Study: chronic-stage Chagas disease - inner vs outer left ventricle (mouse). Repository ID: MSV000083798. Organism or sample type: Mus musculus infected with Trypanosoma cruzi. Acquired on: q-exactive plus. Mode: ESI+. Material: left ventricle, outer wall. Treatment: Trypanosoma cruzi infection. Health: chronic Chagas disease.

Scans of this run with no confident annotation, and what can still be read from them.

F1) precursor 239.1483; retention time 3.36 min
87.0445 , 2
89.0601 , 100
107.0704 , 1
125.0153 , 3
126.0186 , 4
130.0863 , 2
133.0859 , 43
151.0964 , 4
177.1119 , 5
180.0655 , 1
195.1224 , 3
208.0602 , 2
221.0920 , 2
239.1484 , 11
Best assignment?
Likely pentaethylene glycol, OCCOCCOCCOCCOCCO (C10H22O6, [M+H]+). (p = 0.90).
Ranked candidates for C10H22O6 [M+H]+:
  pentaethylene glycol, OCCOCCOCCOCCOCCO (0.90)
  other (0.10)
Peak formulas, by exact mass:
  m/z 239.1484 C10H23O6+ precursor
  m/z 89.0601 C4H9O2+ (piece *CCOCCO)

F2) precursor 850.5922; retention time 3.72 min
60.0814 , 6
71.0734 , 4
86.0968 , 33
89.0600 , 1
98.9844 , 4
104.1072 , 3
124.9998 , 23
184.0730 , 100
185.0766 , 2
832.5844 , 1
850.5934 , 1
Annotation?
Tentatively the lipid PC 40:6;O (C48H84NO9P, [M+H]+). (p = 0.68).
Peak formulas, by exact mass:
  m/z 850.5934 C48H85NO9P+ precursor
  m/z 184.0730 C5H15NO4P+
  m/z 124.9998 C2H6O4P+
  m/z 86.0968 C5H12N+
  m/z 60.0814 C3H10N+

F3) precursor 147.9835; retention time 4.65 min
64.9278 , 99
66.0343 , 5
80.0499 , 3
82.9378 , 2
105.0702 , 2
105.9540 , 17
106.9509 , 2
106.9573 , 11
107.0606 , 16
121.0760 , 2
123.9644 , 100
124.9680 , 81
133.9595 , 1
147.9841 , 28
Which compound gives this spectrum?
Reads as inorganic or metal-containing ion. (p = 0.80)

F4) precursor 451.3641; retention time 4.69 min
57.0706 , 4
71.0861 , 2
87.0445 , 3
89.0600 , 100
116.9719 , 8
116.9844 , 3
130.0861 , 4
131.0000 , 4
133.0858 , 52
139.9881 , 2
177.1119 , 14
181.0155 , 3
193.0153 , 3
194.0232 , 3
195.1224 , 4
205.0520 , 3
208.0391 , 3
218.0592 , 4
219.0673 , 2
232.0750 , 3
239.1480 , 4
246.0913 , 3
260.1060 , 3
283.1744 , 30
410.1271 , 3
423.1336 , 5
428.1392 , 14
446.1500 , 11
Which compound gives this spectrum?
Small ions: 89.0600 C4H9O2+. Possible markers: 89.0600 (polyethylene glycol unit). Tentative formulas, best first: C24H51O7+ (50% of fragment height).

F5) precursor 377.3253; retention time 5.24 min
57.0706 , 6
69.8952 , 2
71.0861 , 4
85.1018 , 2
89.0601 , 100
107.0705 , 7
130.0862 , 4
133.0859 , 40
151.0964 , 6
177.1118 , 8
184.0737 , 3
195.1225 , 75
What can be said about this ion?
Tentatively 2-[2-[2-(2-tridecoxyethoxy)ethoxy]ethoxy]ethanol, CCCCCCCCCCCCCOCCOCCOCCOCCO or a related isomer (C21H44O5, [M+H]+). Class: Organooxygen compounds. (p = 0.52).
Ranked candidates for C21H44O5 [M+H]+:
  2-[2-[2-(2-tridecoxyethoxy)ethoxy]ethoxy]ethanol, CCCCCCCCCCCCCOCCOCCOCCOCCO (0.35)
  other (0.65)
Peak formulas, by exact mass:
  m/z 195.1225 C8H19O5+
  m/z 151.0964 C6H15O4+
  m/z 107.0705 C4H11O3+
  m/z 57.0706 C4H9+

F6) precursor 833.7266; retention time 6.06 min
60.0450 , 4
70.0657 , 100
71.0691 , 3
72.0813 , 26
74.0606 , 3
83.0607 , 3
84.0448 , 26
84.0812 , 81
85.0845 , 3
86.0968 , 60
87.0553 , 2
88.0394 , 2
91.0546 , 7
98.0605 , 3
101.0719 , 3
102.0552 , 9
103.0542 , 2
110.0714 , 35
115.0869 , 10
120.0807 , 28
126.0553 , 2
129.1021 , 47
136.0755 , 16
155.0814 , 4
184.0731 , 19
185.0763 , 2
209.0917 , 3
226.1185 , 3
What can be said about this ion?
Small ions: 120.0807 C8H10N+, 115.0869 C5H11N2O+, 110.0714 C5H8N3+, 102.0552 C4H8NO2+, 91.0546 C7H7+, 86.0968 C5H12N+, 84.0812 C5H10N+, 84.0448 C4H6NO+, 72.0813 C4H10N+, 70.0657 C4H8N+. Possible markers: 120.0807 (phenylalanine immonium), 110.0714 (histidine immonium), 84.0812 (lysine or pipecolate immonium).

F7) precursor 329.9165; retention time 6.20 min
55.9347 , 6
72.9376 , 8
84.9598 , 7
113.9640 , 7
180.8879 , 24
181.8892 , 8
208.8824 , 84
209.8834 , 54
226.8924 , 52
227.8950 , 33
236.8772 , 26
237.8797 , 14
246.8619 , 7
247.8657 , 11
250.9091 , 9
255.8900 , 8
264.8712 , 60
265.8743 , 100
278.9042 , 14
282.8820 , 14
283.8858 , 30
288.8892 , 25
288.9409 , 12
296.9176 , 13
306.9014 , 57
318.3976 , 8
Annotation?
Reads as inorganic or metal-containing ion. (p = 0.65)

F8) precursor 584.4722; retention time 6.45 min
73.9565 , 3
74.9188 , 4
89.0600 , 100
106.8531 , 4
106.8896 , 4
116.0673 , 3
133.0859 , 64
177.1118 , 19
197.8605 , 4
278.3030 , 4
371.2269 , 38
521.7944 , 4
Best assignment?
Tentatively CCCCCCCCCCCCCCOCCOCCOCCOCCOCCOCCOCCOCCO or a related isomer (C30H62O9, [M+NH4]+). Class: Organooxygen compounds. (p = 0.60).
Ranked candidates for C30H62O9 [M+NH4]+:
  CCCCCCCCCCCCCCOCCOCCOCCOCCOCCOCCOCCOCCO (0.60)
  other (0.40)
Peak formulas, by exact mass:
  m/z 371.2269 C16H35O9+
  m/z 89.0600 C4H9O2+

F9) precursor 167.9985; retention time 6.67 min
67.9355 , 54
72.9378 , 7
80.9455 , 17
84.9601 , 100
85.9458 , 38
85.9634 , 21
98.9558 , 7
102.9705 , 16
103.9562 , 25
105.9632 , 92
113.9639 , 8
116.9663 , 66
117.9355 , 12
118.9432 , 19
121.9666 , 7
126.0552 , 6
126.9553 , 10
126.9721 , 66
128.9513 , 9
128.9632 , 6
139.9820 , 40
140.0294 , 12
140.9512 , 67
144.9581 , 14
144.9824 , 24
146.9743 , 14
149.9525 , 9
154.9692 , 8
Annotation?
Reads as inorganic or metal-containing ion. (p = 0.80)

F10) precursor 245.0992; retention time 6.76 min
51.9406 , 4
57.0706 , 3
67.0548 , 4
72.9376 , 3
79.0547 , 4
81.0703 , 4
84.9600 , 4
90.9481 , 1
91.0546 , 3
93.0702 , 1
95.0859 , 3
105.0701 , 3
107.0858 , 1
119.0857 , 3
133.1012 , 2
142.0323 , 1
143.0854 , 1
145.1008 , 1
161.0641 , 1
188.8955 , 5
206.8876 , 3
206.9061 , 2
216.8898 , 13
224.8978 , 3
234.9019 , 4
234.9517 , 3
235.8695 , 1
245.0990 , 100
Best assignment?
Small ions: 145.1008 C11H13+, 143.0854 C11H11+, 119.0857 C9H11+, 107.0858 C8H11+, 105.0701 C8H9+, 95.0859 C7H11+, 93.0702 C7H9+, 91.0546 C7H7+, 81.0703 C6H9+, 79.0547 C6H7+, 67.0548 C5H7+, 57.0706 C4H9+. Possible markers: 91.0546 (benzyl or tropylium).

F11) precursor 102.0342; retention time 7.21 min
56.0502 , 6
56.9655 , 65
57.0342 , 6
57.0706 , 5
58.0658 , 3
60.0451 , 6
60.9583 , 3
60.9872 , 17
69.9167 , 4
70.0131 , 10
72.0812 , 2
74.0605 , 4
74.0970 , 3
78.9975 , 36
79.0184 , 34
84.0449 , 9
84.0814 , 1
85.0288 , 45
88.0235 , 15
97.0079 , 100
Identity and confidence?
Not annotated.
